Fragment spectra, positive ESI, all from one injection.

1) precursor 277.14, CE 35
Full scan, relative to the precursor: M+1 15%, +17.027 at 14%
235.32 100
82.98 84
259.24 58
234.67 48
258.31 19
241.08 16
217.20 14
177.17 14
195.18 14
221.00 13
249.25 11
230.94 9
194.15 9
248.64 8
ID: Best ion formula, uncertain: C16H21O4+. The call may need more than this one scan. RT = 89.0 min

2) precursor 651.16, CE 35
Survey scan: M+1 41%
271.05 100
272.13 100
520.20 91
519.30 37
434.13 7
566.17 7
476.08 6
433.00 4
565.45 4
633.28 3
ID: Ion formula C29H31O17+; adduct and structure open. A better scan would help confirm this. RT = 89.1 min

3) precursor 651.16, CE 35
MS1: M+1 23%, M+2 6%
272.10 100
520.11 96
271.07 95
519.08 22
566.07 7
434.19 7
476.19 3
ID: Ion formula C29H31O17+; adduct and structure open. A better scan would help confirm this. RT = 89.1 min

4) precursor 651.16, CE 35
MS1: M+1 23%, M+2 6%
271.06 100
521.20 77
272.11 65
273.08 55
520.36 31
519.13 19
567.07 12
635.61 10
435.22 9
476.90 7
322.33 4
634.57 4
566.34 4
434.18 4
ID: Ion formula C29H31O17+; adduct and structure open. A better scan would help confirm this. RT = 89.1 min

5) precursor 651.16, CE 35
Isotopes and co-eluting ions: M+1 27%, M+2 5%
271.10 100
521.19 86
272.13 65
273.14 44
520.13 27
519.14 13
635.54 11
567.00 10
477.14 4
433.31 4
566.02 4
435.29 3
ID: Ion formula C29H31O17+; adduct and structure open. A better scan would help confirm this. RT = 89.1 min

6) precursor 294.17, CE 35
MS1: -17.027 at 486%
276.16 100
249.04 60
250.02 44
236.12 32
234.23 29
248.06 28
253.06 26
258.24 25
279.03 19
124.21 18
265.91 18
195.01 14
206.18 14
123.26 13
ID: Best ion formula, uncertain: C16H24NO4+. The call may need more than this one scan. RT = 89.1 min

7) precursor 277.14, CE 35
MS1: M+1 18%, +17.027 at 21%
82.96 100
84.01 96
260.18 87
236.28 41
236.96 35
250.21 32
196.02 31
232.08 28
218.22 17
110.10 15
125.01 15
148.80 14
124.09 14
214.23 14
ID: Best ion formula, uncertain: C16H21O4+. The call may need more than this one scan. RT = 89.1 min

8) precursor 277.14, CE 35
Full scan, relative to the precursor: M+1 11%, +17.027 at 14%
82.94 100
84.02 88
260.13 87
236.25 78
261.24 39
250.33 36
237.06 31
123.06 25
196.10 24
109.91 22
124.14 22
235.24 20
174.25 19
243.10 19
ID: Best ion formula, uncertain: C16H21O4+. The call may need more than this one scan. RT = 89.2 min

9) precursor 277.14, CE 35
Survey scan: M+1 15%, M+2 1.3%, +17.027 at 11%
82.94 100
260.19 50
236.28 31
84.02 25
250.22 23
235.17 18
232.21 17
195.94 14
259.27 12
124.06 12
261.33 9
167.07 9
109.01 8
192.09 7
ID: Best ion formula, uncertain: C16H21O4+. The call may need more than this one scan. RT = 89.2 min

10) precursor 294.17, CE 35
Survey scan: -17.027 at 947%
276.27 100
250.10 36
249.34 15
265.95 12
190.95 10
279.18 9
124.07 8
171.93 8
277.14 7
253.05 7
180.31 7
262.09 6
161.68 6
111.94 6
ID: Best ion formula, uncertain: C16H24NO4+. The call may need more than this one scan. RT = 89.2 min

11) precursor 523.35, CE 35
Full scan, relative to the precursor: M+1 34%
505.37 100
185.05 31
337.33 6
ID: Best ion formula, uncertain: C25H52N2O7P+. This ion alone may not settle the call. RT = 89.2 min

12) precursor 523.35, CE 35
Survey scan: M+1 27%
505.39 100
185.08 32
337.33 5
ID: Best ion formula, uncertain: C25H52N2O7P+. This ion alone may not settle the call. RT = 89.2 min

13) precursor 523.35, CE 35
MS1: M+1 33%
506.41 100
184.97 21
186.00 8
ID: Best ion formula, uncertain: C25H52N2O7P+. This ion alone may not settle the call. RT = 89.3 min

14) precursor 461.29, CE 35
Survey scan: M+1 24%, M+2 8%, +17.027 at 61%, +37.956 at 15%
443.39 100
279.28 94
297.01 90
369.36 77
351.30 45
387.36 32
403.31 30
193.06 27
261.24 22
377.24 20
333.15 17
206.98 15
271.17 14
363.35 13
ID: Best ion formula, uncertain: C27H41O6+. The call may need more than this one scan. RT = 89.4 min

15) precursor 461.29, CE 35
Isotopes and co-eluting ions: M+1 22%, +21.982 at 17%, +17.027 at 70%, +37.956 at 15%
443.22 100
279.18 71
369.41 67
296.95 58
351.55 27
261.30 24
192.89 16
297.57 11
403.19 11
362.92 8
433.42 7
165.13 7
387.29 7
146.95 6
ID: Best ion formula, uncertain: C27H41O6+. The call may need more than this one scan. RT = 89.4 min

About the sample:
Listed for the study as a whole: Petroselinum crispum, blank sample
Acquired on: LTQ-FT (Thermo Fisher Scientific)
This injection: organism: Petroselinum crispum; tissue: shoot; treatment: greenhouse grown, 15N labeled
Project: LC-MS analysis of parsley
Accession: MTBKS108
